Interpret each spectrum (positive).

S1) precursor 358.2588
95.0857 298 C7H11+
97.0649 293 C6H9O+
99.0441 999 C5H7O2+
102.0914 836 C5H12NO+
109.0649 250 C7H9O+
109.1010 235 C8H13+
123.0806 254 C8H11O+
125.0597 254 C7H9O2+
125.0962 291 C8H13O+
149.0595 262 C9H9O2+
149.1325 234 C11H17+
153.0911 371 C9H13O2+
157.0860 426 C8H13O3+
167.1432 658 C11H19O+
183.1016 239 C10H15O3+
195.1015 324 C11H15O3+
209.1168 233
213.1119 500 C11H17O4+
277.1797 301 C17H25O3+ (loss of C2H11NO2)
295.1895 464 C17H27O4+ (loss of C2H9NO)
305.1737 318
358.2586 452 C19H36NO5+ precursor
Result: Best ion formula, uncertain: C19H36NO5+. tR 2.5 min.

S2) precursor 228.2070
57.0702 49 C4H9+
72.0811 999 C4H10N+
73.0845 49
81.0700 30
85.0648 38
93.0699 28
105.0336 159 C7H5O+
107.0856 34
109.1013 53 C8H13+
123.0803 41 C8H11O+
125.0962 60 C8H13O+
133.1008 34
149.0598 577
150.0631 65
151.1119 69
156.1384 515 C9H18NO+ (loss of C3H8N2)
157.1424 46
163.1122 27
175.1117 49
183.1493 595 C10H19N2O+ (loss of C2H7N)
184.1528 85
193.1224 35
Result: Best ion formula, uncertain: C12H26N3O+. This scan alone may not settle the call. tR 2.5 min.

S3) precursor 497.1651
81.0337 35
85.0285 23
87.0442 28
89.0598 44 C4H9O2+
97.0285 21
103.0390 23
109.0285 26
125.0597 42 C7H9O2+
133.0860 25
151.0390 999 C8H7O3+
152.0425 72
153.0547 61 C8H9O3+
169.0497 144 C8H9O4+
185.0808 168 C9H13O4+
267.0539 22
275.0913 25
295.0807 77 C14H15O7+
313.0914 28
Result: [M+H]+ of C23H28O12; a weak lead is COc1cc(C(=O)OCC2OC(Oc3cc(OC)c(OC)c(OC)c3)C(O)C(O)C2O)ccc1O or something close to it. Class: Tannins. tR 2.4 min.
Candidates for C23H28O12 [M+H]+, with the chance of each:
- 53% COc1cc(C(=O)OCC2OC(Oc3cc(OC)c(OC)c(OC)c3)C(O)C(O)C2O)ccc1O
- 47% something else

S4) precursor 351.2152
59.0497 9 C3H7O+
99.0442 8 C5H7O2+
105.0336 37 C7H5O+
109.0646 7 C7H9O+
123.0419 6 C5H8NaO2+
125.0956 8 C8H13O+
135.0803 6 C9H11O+
149.0595 12 C9H9O2+
167.0687 13 C7H12NaO3+
207.1350 13 C11H20NaO2+
230.0700 22
235.0944 16 C11H16NaO4+
246.1009 6
251.1251 10 C12H20NaO4+
267.0539 6
283.0267 6
293.1349 6 C14H22NaO5+ (loss of C4H10)
293.1718 7 C15H26NaO4+ (loss of C3H6O)
333.1665 21
333.2035 62 C18H30NaO4+ (loss of H2O)
334.2050 15
351.2147 999 C18H32NaO5+ precursor
Result: Likely formula C18H32O5 ([M+Na]+, ion C18H32NaO5+). tR 2.4 min.

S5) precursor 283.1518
93.0699 136 C7H9+
95.0855 132 C7H11+
99.0441 775 C5H7O2+
101.0597 381 C5H9O2+
107.0855 156 C8H11+
112.0758 154
123.0805 140 C8H11O+
135.1168 137 C10H15+
137.0961 246 C9H13O+
145.1012 149 C11H13+
163.1117 236 C11H15O+
187.1117 134 C13H15O+ (loss of H9NaO4)
191.1066 144 C12H15O2+ (loss of CH9NaO3)
205.1224 522 C13H17O2+ (loss of H7NaO3)
223.1330 742 C13H19O3+ (loss of H5NaO2)
227.1278 191 C12H19O4+ (loss of CH5NaO)
231.1380 204
247.1328 548
249.1478 153
265.1431 945
266.1467 199
283.1516 999 C13H24NaO5+ precursor
Result: Best ion formula, uncertain: C13H24NaO5+. The call may need more than this one scan. tR 2.5 min.

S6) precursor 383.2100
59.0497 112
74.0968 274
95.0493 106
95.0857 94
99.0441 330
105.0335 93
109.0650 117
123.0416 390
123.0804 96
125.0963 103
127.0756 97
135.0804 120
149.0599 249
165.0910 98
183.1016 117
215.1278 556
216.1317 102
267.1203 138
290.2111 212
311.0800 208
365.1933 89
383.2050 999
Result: By mass alone: 127.0756 C7H11O2+, 125.0963 C8H13O+, 109.0650 C7H9O+, 99.0441 C5H7O2+, 95.0857 C7H11+, 95.0493 C6H7O+, 74.0968 C4H12N+, 59.0497 C3H7O+. tR 2.6 min.

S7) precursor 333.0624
97.0647 6 C6H9O+
99.0440 6 C5H7O2+
105.0334 12 C7H5O+
109.0649 11 C7H9O+
111.0440 6 C6H7O2+
123.0807 5 C8H11O+
125.0961 13 C8H13O+
149.0598 124 C9H9O2+
150.0633 21
177.0514 7 C8H10NaO3+
183.1022 11
189.1117 8
240.0056 6 C6H7N3NaO4S+ (loss of C6H7N)
269.1746 9
279.1946 7
297.2053 6
299.1490 8
333.0626 999 C12H14N4NaO4S+ precursor
Result: [M+Na]+ of C12H14N4O4S; best candidate, uncertain: Sulfadimethoxine, COc1cc(NS(=O)(=O)c2ccc(N)cc2)nc(OC)n1. Class: Benzene and substituted derivatives. Another ion of the same compound would help confirm this. tR 2.6 min.

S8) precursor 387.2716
59.0496 400 C3H7O+
59.0608 271 C2H7N2+
89.0598 303
97.0647 209 C6H9O+
99.0440 394 C5H7O2+
109.0648 278 C7H9O+
111.0804 191 C7H11O+
123.0804 186 C8H11O+
125.0963 228 C8H13O+
127.0753 158 C7H11O2+
149.0234 470
149.0595 217 C9H9O2+
153.0909 221 C9H13O2+
165.0908 209 C10H13O2+
183.1016 353 C11H14NNa+•
205.0812 155 C8H12N3NaO2+•
205.1319 999 C10H18N2NaO+
209.1171 159
223.1325 192
289.1794 262
307.1897 493
325.2004 377
Result: The ion is C20H36N4NaO2+. This scan alone may not settle the call. tR 2.5 min.

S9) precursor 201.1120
57.0340 65 C3H5O+
67.0546 24
81.0701 153 C6H9+
85.0285 82 C4H5O2+
95.0856 286 C7H11+
96.0888 22
99.0441 59 C5H7O2+
99.0806 49 C6H11O+
105.0699 29
113.0961 999 C7H13O+ (loss of C3H4O3)
114.0995 82
123.0804 209 C8H11O+ (loss of C2H6O3)
128.9507 44
141.0910 516 C8H13O2+ (loss of C2H4O2)
142.0945 49
146.9613 30
158.9615 20
Result: Likely formula C10H16O4 ([M+H]+, ion C10H17O4+). tR 2.5 min.

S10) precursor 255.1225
105.0335 180 C7H5O+ benzoyl
121.0284 23
149.0598 999 C9H9O2+ (piece *CCOC(=O)c1ccccc1)
150.0630 104
169.0859 38
179.0702 21
Result: [M+H]+ of C13H18O5, probably 2-[2-(2-hydroxyethoxy)ethoxy]ethyl benzoate, O=C(OCCOCCOCCO)c1ccccc1. Class: Benzene and substituted derivatives. tR 2.6 min.
Candidates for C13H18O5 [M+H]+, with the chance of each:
- 79% 2-[2-(2-hydroxyethoxy)ethoxy]ethyl benzoate, O=C(OCCOCCOCCO)c1ccccc1
- 21% something else

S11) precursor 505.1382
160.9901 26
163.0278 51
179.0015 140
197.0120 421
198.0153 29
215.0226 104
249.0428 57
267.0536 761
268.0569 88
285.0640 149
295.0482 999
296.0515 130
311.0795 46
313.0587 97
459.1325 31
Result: Formula candidates: C22H25N4O8S+ 0.13. tR 2.5 min.

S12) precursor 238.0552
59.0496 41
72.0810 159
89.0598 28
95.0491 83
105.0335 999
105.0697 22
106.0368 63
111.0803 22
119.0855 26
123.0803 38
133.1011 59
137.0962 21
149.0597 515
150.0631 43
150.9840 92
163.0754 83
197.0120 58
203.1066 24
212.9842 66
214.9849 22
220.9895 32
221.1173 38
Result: By mass alone: 95.0491 C6H7O+. tR 2.5 min.

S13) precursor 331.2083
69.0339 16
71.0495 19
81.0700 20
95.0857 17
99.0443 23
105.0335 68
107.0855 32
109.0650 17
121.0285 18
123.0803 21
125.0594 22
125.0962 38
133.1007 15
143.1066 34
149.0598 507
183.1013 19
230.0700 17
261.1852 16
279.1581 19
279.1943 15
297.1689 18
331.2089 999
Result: The ion is C15H32NaO6+. Another ion of the same compound would help confirm this. tR 2.4 min.

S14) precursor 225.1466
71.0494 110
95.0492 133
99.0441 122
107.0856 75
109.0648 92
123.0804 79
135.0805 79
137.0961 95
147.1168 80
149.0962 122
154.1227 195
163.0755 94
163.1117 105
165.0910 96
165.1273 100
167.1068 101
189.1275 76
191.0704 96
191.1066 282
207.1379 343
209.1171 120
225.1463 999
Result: By mass alone: 154.1227 C9H16NO+, 149.0962 C10H13O+, 147.1168 C11H15+, 137.0961 C9H13O+, 135.0805 C9H11O+, 123.0804 C8H11O+, 109.0648 C7H9O+, 99.0441 C5H7O2+, 95.0492 C6H7O+, 71.0494 C4H7O+. tR 2.4 min.

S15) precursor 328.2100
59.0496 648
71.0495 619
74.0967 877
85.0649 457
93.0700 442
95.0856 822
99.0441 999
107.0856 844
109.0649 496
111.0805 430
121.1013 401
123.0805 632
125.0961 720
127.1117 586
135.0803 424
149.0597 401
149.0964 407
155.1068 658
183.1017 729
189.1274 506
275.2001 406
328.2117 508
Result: By mass alone: 127.1117 C8H15O+, 125.0961 C8H13O+, 123.0805 C8H11O+, 121.1013 C9H13+, 111.0805 C7H11O+, 109.0649 C7H9O+, 107.0856 C8H11+, 99.0441 C5H7O2+, 95.0856 C7H11+, 93.0700 C7H9+, 85.0649 C5H9O+, 74.0967 C4H12N+, 71.0495 C4H7O+, 59.0496 C3H7O+. tR 2.5 min.

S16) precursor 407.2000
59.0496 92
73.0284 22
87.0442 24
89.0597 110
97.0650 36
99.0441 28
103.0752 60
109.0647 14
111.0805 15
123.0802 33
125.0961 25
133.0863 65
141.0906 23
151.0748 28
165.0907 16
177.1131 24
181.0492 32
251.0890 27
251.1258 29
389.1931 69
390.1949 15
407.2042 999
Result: By mass alone: 133.0863 C6H13O3+, 111.0805 C7H11O+, 99.0441 C5H7O2+, 97.0650 C6H9O+, 89.0597 C4H9O2+, 87.0442 C4H7O2+, 73.0284 C3H5O2+, 59.0496 C3H7O+. tR 2.4 min.

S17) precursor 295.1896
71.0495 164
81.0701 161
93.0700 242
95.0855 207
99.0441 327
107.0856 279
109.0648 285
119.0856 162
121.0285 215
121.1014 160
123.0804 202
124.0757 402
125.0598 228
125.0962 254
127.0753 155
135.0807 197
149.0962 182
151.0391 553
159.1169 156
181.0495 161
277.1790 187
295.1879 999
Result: Neutral losses: H2O to 277.1790. By mass alone: 159.1169 C12H15+, 149.0962 C10H13O+, 135.0807 C9H11O+, 125.0962 C8H13O+, 125.0598 C7H9O2+, 123.0804 C8H11O+, 121.1014 C9H13+, 119.0856 C9H11+, 109.0648 C7H9O+, 107.0856 C8H11+, 99.0441 C5H7O2+, 95.0855 C7H11+, 93.0700 C7H9+, 81.0701 C6H9+, 71.0495 C4H7O+. tR 2.4 min.

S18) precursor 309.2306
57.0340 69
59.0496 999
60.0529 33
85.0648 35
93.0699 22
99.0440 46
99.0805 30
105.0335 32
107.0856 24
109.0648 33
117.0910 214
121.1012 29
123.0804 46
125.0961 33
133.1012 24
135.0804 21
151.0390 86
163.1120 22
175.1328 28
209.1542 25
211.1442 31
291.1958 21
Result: By mass alone: 117.0910 C6H13O2+, 59.0496 C3H7O+, 57.0340 C3H5O+. tR 2.4 min.

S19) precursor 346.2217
59.0496 169 C3H7O+
60.0448 999
81.0701 153 C6H9+
93.0700 173 C7H9+
95.0856 160 C7H11+
99.0440 158 C5H7O2+
99.0805 143 C6H11O+
105.0699 124 C8H9+
107.0855 196 C8H11+
109.1011 136 C8H13+
123.0805 156 C8H11O+
125.0961 323 C8H13O+
141.0909 151 C8H13O2+
155.1068 154 C9H15O2+
160.1332 117 C8H18NO2+
211.1328 119 C12H19O3+
225.1125 169
275.2007 162
293.1746 140 C17H25O4+ (loss of 2 H2O + NH3)
293.2109 184
311.1851 242 C17H27O5+ (loss of H2O + NH3)
311.2213 161
Result: The ion is C17H32NO6+. This scan alone may not settle the call. tR 2.6 min.

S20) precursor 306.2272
59.0497 198 C3H7O+
71.0495 332 C4H7O+
73.0650 208 C4H9O+
81.0702 226 C6H9+
85.0649 177 C5H9O+
93.0700 213 C7H9+
95.0493 166 C6H7O+
95.0856 268 C7H11+
97.0650 170 C6H9O+
99.0442 467 C5H7O2+
99.0806 183 C6H11O+
107.0857 161 C8H11+
109.0650 211 C7H9O+
109.1011 151 C8H13+
123.0805 384 C8H11O+
125.0959 156 C8H13O+
135.0801 145 C9H11O+
165.1273 212 C11H17O+
181.0492 138
183.1380 999
243.1586 488 C13H23O4+ (loss of C2H9NO)
289.1421 137
Result: Best ion formula, uncertain: C15H32NO5+. Another ion of the same compound would help confirm this. tR 2.4 min.

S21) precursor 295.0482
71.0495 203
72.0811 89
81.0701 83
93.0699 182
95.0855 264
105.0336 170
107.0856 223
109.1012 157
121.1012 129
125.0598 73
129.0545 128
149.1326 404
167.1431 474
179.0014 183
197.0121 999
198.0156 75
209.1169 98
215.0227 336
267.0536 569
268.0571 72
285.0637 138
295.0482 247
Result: Neutral losses: CO to 267.0536. By mass alone: 125.0598 C7H9O2+, 109.1012 C8H13+, 107.0856 C8H11+, 95.0855 C7H11+, 93.0699 C7H9+, 81.0701 C6H9+, 72.0811 C4H10N+, 71.0495 C4H7O+. tR 2.5 min.

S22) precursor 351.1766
109.0648 23
235.0941 999 C11H16NaO4+
236.0976 118
277.1043 108 C13H18NaO5+ (loss of C4H10O)
293.1355 232 C14H22NaO5+ (loss of C3H6O)
294.1384 40
333.2039 35
351.1771 486 C17H28NaO6+ precursor
Result: Likely formula C17H28O6 ([M+Na]+, ion C17H28NaO6+). tR 2.5 min.

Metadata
Organism: Homo sapiens
Acquired on: Q Exactive
Material: oral cavity swab
Time: day 1
Extract: ethanol-water (9:1)
Method: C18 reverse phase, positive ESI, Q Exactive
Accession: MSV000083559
